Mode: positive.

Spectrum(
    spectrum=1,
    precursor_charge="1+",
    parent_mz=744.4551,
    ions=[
    (65.003,61,"C4HO+"),
    (87.044,214,"C4H7O2+"),
    (89.060,999,"C4H9O2+"),
    (90.063,90),
    (91.888,110),
    (93.024,66),
    (105.070,770,"C8H9+"),
    (111.136,63),
    (119.086,68,"C9H11+"),
    (121.065,808,"C8H9O+"),
    (125.024,61,"C6H5O3+"),
    (131.086,130,"C10H11+"),
    (133.086,474,"C6H13O3+"),
    (147.081,193,"C10H11O+"),
    (178.164,68),
    (269.154,81,"C18H21O2+"),
    (386.320,85),
    (475.892,78),
    (492.407,83,"C30H54NO4+"),
    (567.641,72),
    (583.082,73),
    (668.675,86)
]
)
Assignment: C38H66NO13+; most likely C38H62O13 as [M+NH4]+. No structure assigned. Estimated probability 0.84. tR 288 s.

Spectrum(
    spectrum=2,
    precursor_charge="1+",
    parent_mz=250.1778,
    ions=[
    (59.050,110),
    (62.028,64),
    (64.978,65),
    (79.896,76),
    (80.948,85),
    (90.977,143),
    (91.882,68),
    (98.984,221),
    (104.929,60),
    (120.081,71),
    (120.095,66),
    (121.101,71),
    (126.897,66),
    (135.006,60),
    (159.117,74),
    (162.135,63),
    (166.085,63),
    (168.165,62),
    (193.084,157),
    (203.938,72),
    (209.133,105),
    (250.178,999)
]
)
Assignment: Best ion formula, uncertain: C13H25NNaO2+. This ion alone may not settle the call. tR 320 s.

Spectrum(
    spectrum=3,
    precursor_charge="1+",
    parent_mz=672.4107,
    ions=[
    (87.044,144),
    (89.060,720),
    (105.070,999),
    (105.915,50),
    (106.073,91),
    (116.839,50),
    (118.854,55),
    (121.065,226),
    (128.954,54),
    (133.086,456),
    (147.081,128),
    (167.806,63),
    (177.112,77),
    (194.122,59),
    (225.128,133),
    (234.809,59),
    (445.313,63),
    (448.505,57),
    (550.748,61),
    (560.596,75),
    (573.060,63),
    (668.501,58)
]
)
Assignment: Fragments with one fitting formula: 133.086 C6H13O3+, 121.065 C8H9O+, 105.070 C8H9+, 89.060 C4H9O2+, 87.044 C4H7O2+. Commonly read as 133.086 (polyethylene glycol unit), 89.060 (polyethylene glycol unit), though other structures fit. tR 340 s.

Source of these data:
Run details: a blank or control run
